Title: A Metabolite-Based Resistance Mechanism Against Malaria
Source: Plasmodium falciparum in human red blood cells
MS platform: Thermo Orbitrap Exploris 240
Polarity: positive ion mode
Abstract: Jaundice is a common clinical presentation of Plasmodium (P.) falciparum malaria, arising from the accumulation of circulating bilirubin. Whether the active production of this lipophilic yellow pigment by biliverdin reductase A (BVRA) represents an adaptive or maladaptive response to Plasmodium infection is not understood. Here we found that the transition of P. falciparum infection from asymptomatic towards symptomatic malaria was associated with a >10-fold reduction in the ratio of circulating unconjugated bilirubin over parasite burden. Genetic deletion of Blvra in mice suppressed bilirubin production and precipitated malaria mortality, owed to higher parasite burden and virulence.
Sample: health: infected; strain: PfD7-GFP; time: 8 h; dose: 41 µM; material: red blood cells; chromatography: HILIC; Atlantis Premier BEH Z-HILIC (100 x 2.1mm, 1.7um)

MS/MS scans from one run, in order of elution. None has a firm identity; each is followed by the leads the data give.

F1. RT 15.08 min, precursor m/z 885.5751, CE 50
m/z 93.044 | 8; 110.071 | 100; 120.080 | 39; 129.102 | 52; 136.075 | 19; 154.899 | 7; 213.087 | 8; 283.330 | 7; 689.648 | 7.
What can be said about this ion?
By mass alone: 136.075 C8H10NO+, 129.102 C6H13N2O+, 120.080 C8H10N+, 110.071 C5H8N3+, 93.044 C5H5N2+. The spectrum may be mixed.

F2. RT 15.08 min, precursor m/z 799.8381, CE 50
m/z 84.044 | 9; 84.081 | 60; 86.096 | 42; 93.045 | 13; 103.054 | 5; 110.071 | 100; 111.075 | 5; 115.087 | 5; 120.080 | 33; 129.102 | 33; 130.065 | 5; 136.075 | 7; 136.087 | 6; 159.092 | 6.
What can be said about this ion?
By mass alone: 136.087 C7H10N3+, 136.075 C8H10NO+, 129.102 C6H13N2O+, 120.080 C8H10N+, 110.071 C5H8N3+, 103.054 C8H7+, 93.045 C5H5N2+, 86.096 C5H12N+, 84.081 C5H10N+, 84.044 C4H6NO+.

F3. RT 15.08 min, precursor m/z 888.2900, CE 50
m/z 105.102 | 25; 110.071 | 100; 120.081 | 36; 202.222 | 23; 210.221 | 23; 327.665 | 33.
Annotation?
By mass alone: 110.071 C5H8N3+, 105.102 C4H13N2O+. The spectrum may be mixed.

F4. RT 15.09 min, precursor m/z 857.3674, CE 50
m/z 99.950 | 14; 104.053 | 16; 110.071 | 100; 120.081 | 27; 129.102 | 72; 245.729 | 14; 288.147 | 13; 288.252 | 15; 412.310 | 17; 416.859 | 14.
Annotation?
By mass alone: 129.102 C6H13N2O+, 120.081 C8H10N+, 110.071 C5H8N3+. The spectrum may be mixed.

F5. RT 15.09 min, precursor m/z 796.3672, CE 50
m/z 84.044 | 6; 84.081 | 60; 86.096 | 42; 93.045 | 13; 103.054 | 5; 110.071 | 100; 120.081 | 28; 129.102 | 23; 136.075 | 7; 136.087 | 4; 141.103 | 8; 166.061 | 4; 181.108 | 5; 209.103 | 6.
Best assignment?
By mass alone: 136.075 C8H10NO+, 129.102 C6H13N2O+, 120.081 C8H10N+, 110.071 C5H8N3+, 93.045 C5H5N2+, 86.096 C5H12N+, 84.081 C5H10N+, 84.044 C4H6NO+. The spectrum may be mixed.

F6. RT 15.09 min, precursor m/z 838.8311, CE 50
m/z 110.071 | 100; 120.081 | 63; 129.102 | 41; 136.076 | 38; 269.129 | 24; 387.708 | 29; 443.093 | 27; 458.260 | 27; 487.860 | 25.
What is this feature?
By mass alone: 136.076 C8H10NO+, 129.102 C6H13N2O+, 120.081 C8H10N+, 110.071 C5H8N3+. The spectrum may be mixed.

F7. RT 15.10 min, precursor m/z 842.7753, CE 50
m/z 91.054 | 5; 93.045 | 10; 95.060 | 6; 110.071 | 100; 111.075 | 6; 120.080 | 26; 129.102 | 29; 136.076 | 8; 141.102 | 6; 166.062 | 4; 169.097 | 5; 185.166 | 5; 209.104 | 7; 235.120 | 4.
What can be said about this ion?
By mass alone: 169.097 C8H13N2O2+, 141.102 C7H13N2O+, 136.076 C8H10NO+, 129.102 C6H13N2O+, 120.080 C8H10N+, 110.071 C5H8N3+, 95.060 C5H7N2+, 93.045 C5H5N2+, 91.054 C7H7+. The spectrum may be mixed.

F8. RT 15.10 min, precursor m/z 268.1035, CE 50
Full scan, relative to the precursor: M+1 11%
m/z 136.062 | 100 [C5H6N5+]; 137.873 | 7.
Annotation?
The ion is C10H14N5O4+. This scan alone may not settle the call.
Chance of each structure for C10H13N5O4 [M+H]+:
  2-(hydroxymethyl)-5-(2-imino-1H-purin-9-yl)oxolane-3,4-diol, N=c1nc2c(c[nH]1)ncn2C1OC(CO)C(O)C1O, p=0.23
  Adenosine, Nc1ncnc2c1ncn2C1OC(CO)C(O)C1O, p=0.06
  Nc1nncc2c1ncn2C1OC(CO)C(O)C1O, p=0.04
  none of these, p=0.67

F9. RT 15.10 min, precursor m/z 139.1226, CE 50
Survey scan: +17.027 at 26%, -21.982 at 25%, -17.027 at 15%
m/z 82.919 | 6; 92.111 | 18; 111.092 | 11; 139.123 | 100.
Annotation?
Best ion formula, uncertain: C8H15N2+.

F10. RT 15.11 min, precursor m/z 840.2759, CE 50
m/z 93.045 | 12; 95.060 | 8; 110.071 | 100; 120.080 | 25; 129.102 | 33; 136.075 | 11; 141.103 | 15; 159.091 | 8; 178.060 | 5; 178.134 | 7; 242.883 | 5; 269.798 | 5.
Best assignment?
By mass alone: 141.103 C7H13N2O+, 136.075 C8H10NO+, 129.102 C6H13N2O+, 120.080 C8H10N+, 110.071 C5H8N3+, 95.060 C5H7N2+, 93.045 C5H5N2+. The spectrum may be mixed.

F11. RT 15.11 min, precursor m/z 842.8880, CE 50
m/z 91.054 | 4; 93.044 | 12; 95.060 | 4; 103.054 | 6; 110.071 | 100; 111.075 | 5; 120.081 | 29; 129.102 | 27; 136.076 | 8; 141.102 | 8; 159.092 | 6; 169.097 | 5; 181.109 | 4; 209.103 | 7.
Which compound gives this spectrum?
By mass alone: 159.092 C10H11N2+, 141.102 C7H13N2O+, 136.076 C8H10NO+, 129.102 C6H13N2O+, 120.081 C8H10N+, 110.071 C5H8N3+, 103.054 C8H7+, 93.044 C5H5N2+. The spectrum may be mixed.

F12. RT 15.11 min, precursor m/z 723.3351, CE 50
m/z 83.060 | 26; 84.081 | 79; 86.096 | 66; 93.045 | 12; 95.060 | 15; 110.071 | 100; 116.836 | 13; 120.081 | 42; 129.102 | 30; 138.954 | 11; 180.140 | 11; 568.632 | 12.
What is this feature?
By mass alone: 129.102 C6H13N2O+, 120.081 C8H10N+, 110.071 C5H8N3+, 95.060 C5H7N2+, 93.045 C5H5N2+, 86.096 C5H12N+, 84.081 C5H10N+, 83.060 C4H7N2+. The spectrum may be mixed.

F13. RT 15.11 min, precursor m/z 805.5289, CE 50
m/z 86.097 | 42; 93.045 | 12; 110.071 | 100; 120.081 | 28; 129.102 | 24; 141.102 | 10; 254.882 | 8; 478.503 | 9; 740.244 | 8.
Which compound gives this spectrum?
By mass alone: 129.102 C6H13N2O+, 120.081 C8H10N+, 110.071 C5H8N3+, 93.045 C5H5N2+, 86.097 C5H12N+. The spectrum may be mixed.

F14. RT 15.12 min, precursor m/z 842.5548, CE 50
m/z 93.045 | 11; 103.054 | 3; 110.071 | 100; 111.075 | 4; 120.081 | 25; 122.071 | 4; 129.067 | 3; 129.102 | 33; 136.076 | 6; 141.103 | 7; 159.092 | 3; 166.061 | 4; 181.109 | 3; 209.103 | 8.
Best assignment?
By mass alone: 141.103 C7H13N2O+, 136.076 C8H10NO+, 129.102 C6H13N2O+, 120.081 C8H10N+, 110.071 C5H8N3+, 93.045 C5H5N2+. The spectrum may be mixed.

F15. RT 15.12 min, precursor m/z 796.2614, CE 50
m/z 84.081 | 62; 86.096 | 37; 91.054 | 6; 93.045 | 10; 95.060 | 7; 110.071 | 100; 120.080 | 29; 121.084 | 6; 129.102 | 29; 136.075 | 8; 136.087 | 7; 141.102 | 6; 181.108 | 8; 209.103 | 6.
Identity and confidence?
By mass alone: 141.102 C7H13N2O+, 136.087 C7H10N3+, 136.075 C8H10NO+, 129.102 C6H13N2O+, 120.080 C8H10N+, 110.071 C5H8N3+, 95.060 C5H7N2+, 93.045 C5H5N2+, 91.054 C7H7+, 86.096 C5H12N+, 84.081 C5H10N+. The spectrum may be mixed.

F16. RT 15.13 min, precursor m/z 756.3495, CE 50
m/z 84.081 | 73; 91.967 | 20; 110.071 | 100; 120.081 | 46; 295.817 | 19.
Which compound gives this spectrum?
By mass alone: 120.081 C8H10N+, 110.071 C5H8N3+, 84.081 C5H10N+. The spectrum may be mixed.

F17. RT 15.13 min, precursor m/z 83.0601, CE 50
m/z 42.034 | 100 [C2H4N+ (loss of C2H3N)]; 69.720 | 4; 75.273 | 3; 83.060 | 22 [C4H7N2+ (precursor)].
Best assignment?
The ion is C4H7N2+. This scan alone may not settle the call.

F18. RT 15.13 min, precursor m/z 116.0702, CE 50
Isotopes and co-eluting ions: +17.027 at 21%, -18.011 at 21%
m/z 70.065 | 100 [C4H8N+ (loss of CH2O2)]; 72.081 | 9 [C4H10N+ (loss of CO2)]; 83.919 | 6; 98.096 | 8; 116.070 | 28 [C5H10NO2+ (precursor)].
Annotation?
Likely formula C5H9NO2 ([M+H]+, ion C5H10NO2+).
Chance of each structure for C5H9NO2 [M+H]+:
  Proline, O=C(O)C1CCCN1, p=0.37
  none of these, p=0.63

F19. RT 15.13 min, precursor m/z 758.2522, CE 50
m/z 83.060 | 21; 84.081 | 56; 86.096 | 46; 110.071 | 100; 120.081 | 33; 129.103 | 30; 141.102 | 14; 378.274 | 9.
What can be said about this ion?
By mass alone: 141.102 C7H13N2O+, 120.081 C8H10N+, 110.071 C5H8N3+, 86.096 C5H12N+, 84.081 C5H10N+, 83.060 C4H7N2+.

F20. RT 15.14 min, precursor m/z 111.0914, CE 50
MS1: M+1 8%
m/z 43.371 | 1; 55.785 | 2; 70.065 | 17 [C4H8N+ (loss of C2H3N)]; 95.338 | 1; 111.091 | 100 [C6H11N2+ (precursor)].
Annotation?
The ion is C6H11N2+. This scan alone may not settle the call.

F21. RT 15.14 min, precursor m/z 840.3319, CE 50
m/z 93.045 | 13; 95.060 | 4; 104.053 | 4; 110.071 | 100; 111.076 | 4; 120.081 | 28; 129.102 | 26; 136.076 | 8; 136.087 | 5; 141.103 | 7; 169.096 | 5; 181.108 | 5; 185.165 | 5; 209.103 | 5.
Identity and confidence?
By mass alone: 136.087 C7H10N3+, 136.076 C8H10NO+, 129.102 C6H13N2O+, 120.081 C8H10N+, 110.071 C5H8N3+, 93.045 C5H5N2+. The spectrum may be mixed.

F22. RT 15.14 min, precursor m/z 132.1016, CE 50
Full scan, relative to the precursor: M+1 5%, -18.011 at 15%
m/z 44.049 | 11 [C2H6N+ (loss of C4H8O2)]; 66.455 | 4; 69.070 | 11 [C5H9+ (loss of CH5NO2)]; 79.403 | 4; 86.096 | 100 [C5H12N+ (loss of CH2O2)].
What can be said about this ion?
[M+H]+ of C6H13NO2; probably Leucine, CC(C)CC(N)C(=O)O or a near isomer. Likely class: Carboxylic acids and derivatives.
Chance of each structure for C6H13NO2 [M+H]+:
  Leucine, CC(C)CC(N)C(=O)O, p=0.82
  none of these, p=0.18

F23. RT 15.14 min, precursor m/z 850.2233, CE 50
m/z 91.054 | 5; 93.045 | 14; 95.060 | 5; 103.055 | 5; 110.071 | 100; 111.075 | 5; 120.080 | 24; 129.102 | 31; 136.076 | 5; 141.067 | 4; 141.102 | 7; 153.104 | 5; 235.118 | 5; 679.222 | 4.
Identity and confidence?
By mass alone: 141.102 C7H13N2O+, 136.076 C8H10NO+, 129.102 C6H13N2O+, 120.080 C8H10N+, 110.071 C5H8N3+, 95.060 C5H7N2+, 93.045 C5H5N2+, 91.054 C7H7+. The spectrum may be mixed.

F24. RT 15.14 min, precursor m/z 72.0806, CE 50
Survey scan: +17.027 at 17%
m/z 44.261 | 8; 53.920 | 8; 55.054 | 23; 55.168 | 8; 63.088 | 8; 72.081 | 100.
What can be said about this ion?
The ion is C4H10N+.

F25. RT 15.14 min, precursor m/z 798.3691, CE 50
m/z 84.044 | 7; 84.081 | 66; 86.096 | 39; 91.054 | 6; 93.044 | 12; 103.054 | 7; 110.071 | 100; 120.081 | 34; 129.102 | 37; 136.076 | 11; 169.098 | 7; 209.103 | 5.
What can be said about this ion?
By mass alone: 136.076 C8H10NO+, 129.102 C6H13N2O+, 120.081 C8H10N+, 110.071 C5H8N3+, 103.054 C8H7+, 93.044 C5H5N2+, 91.054 C7H7+, 86.096 C5H12N+, 84.081 C5H10N+, 84.044 C4H6NO+. The spectrum may be mixed.

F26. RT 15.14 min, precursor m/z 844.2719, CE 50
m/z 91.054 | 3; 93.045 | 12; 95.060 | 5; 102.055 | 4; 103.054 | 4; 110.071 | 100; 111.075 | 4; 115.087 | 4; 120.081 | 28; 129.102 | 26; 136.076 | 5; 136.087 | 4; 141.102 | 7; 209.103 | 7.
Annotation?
By mass alone: 141.102 C7H13N2O+, 136.076 C8H10NO+, 129.102 C6H13N2O+, 120.081 C8H10N+, 110.071 C5H8N3+, 95.060 C5H7N2+, 93.045 C5H5N2+. The spectrum may be mixed.

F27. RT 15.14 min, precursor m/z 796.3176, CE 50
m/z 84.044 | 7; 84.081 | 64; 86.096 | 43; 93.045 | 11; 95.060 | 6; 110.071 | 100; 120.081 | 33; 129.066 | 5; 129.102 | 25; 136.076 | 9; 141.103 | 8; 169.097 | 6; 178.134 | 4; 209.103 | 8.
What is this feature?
By mass alone: 169.097 C8H13N2O2+, 136.076 C8H10NO+, 129.102 C6H13N2O+, 129.066 C5H9N2O2+, 120.081 C8H10N+, 110.071 C5H8N3+, 95.060 C5H7N2+, 93.045 C5H5N2+, 86.096 C5H12N+, 84.081 C5H10N+, 84.044 C4H6NO+. The spectrum may be mixed.

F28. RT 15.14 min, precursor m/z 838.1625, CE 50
m/z 110.072 | 100 [C5H8N3+]; 120.081 | 61 [C8H10N+]; 129.102 | 76 [C6H13N2O+]; 205.161 | 64 [C11H25OS+]; 289.055 | 60; 610.646 | 64.
What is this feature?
Best ion formula, uncertain: C25H43N7O17P3S+. This scan alone may not settle the call. The spectrum may be mixed.
Chance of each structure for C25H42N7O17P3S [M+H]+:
  butanoyl-CoA, CCCC(=O)SCCNC(=O)CCNC(=O)C(O)C(C)(C)COP(=O)(O)OP(=O)(O)OCC1OC(n2cnc3c(N)ncnc32)C(O)C1OP(=O)(O)O, p=0.14
  none of these, p=0.86

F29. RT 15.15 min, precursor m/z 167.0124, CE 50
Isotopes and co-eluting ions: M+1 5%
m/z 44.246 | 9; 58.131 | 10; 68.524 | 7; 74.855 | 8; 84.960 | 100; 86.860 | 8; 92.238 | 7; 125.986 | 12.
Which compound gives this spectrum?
Probably not a sample metabolite as such: calcium adduct ion, CaC5H7N2O2+. This scan alone may not settle the call.
